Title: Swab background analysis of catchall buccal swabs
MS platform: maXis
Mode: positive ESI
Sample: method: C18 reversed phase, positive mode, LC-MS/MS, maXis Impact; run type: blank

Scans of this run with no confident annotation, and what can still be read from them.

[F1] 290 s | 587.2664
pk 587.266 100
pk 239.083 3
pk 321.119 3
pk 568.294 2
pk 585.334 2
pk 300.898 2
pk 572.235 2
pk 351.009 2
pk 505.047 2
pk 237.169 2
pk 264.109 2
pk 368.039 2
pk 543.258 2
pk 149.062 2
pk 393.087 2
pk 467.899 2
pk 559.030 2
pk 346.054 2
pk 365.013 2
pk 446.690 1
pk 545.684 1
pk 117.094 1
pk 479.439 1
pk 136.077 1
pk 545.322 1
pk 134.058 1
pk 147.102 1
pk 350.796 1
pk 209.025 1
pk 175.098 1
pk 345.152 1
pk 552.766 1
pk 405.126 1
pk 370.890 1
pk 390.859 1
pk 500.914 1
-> Composition C26H44NaO13+; not identified further. Another ion of the same compound would help confirm this.

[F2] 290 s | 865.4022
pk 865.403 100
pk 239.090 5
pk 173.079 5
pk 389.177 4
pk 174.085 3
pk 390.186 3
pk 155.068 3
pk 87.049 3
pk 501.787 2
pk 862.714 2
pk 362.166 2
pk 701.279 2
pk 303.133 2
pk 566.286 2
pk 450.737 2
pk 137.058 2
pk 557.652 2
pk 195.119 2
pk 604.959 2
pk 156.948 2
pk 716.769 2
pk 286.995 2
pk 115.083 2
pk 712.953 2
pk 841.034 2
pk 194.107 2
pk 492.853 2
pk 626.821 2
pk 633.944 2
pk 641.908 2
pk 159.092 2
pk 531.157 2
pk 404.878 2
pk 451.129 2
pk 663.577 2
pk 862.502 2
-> Ion formula probably C40H65O20+. Another ion of the same compound would help confirm this.

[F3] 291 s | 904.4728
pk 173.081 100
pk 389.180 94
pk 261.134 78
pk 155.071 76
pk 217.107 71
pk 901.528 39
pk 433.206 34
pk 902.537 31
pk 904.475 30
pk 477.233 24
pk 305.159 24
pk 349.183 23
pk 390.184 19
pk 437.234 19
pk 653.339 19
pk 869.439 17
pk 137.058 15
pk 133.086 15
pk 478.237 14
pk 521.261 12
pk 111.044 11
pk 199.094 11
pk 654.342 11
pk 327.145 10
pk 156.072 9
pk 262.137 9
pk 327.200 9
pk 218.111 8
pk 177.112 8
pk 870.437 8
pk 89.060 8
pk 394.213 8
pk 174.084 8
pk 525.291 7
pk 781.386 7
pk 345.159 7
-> Losses from the precursor: H2O + NH3 to 869.439. Fragments with one fitting formula: 89.060 C4H9O2+.

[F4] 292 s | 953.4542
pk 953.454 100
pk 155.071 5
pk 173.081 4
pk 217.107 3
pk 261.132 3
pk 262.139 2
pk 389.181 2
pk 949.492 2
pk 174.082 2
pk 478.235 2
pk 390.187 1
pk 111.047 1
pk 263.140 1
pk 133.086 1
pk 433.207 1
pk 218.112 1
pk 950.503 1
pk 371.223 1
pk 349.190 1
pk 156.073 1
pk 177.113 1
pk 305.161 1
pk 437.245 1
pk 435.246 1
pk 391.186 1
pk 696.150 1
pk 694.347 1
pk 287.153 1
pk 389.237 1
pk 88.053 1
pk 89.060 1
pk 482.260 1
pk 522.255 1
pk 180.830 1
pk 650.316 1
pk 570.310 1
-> C44H73O22+; most likely C22H36O11 as [2M+H]+. No structure assigned. Likely class: Carboxylic acids and derivatives. Another ion of the same compound would help confirm this. Confidence 0.87.
Assigned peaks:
  m/z 953.454 precursor
  m/z 437.245 C31H33O2+
  m/z 433.207 C20H33O10+
  m/z 391.186 C25H27O4+
  m/z 389.237 C23H33O5+
  m/z 389.181 C18H29O9+
  m/z 371.223 C23H31O4+
  m/z 349.190 C16H29O8+
  m/z 305.161 C14H25O7+
  m/z 261.132 C12H21O6+
  m/z 217.107 C10H17O5+
  m/z 177.113 C8H17O4+
  m/z 173.081 C8H13O4+
  m/z 155.071 C8H11O3+
  m/z 133.086 C6H13O3+
  m/z 89.060 C4H9O2+

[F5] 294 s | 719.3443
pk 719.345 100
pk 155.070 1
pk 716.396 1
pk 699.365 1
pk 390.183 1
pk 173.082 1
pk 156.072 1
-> C32H56NaO16+; most likely C32H56O16 as [M+Na]+. No structure assigned. Another ion of the same compound would help confirm this. Confidence 0.84.
Assigned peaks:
  m/z 719.345 precursor
  m/z 173.082 C8H13O4+

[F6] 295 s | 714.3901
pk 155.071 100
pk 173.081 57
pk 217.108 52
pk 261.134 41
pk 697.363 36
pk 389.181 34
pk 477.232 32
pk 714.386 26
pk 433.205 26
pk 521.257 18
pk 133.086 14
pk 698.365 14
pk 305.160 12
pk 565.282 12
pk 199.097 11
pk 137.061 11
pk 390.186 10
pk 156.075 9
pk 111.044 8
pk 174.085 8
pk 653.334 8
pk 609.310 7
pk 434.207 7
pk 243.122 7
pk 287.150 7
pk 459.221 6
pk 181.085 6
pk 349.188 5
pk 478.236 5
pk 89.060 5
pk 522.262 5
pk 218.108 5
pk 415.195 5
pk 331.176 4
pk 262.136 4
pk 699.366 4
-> C32H60NO16+; most likely C32H56O16 as [M+NH4]+. No structure assigned. Confidence 0.89.
Assigned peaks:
  m/z 714.386 precursor
  m/z 697.363 C32H57O16+
  m/z 653.334 C30H53O15+
  m/z 609.310 C28H49O14+
  m/z 565.282 C26H45O13+
  m/z 521.257 C24H41O12+
  m/z 477.232 C22H37O11+
  m/z 433.205 C20H33O10+
  m/z 389.181 C18H29O9+
  m/z 349.188 C16H29O8+
  m/z 331.176 C16H27O7+
  m/z 305.160 C14H25O7+
  m/z 287.150 C14H23O6+
  m/z 261.134 C12H21O6+
  m/z 243.122 C12H19O5+
  m/z 217.108 C10H17O5+
  m/z 199.097 C10H15O4+
  m/z 181.085 C10H13O3+
  m/z 173.081 C8H13O4+
  m/z 155.071 C8H11O3+
  m/z 137.061 C8H9O2+
  m/z 133.086 C6H13O3+
  m/z 111.044 C6H7O2+
  m/z 89.060 C4H9O2+

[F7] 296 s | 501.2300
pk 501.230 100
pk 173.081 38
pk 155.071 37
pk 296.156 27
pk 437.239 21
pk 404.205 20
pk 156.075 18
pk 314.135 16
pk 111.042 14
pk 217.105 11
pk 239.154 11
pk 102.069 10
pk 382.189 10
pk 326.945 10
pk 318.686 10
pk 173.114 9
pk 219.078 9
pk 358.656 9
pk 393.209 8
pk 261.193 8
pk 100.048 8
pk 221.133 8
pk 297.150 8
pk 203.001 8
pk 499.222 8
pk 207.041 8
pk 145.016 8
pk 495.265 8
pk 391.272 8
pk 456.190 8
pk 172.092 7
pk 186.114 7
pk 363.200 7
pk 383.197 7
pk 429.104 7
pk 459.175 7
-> Ion formula probably C22H38NaO11+. Another ion of the same compound would help confirm this. Confidence 0.70.
Assigned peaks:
  m/z 501.230 precursor
  m/z 297.150 C19H21O3+
  m/z 173.081 C8H13O4+
  m/z 155.071 C8H11O3+

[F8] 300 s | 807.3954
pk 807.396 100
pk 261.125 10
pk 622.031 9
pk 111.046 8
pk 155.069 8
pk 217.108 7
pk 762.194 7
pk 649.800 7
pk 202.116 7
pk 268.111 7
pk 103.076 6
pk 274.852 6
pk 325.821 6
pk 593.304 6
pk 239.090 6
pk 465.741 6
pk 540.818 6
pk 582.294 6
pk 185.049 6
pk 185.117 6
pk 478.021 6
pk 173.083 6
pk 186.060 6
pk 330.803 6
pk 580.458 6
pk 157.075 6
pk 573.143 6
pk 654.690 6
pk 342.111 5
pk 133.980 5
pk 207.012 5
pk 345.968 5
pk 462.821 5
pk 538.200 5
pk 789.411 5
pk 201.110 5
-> Ion formula probably C36H64NaO18+. Another ion of the same compound would help confirm this.
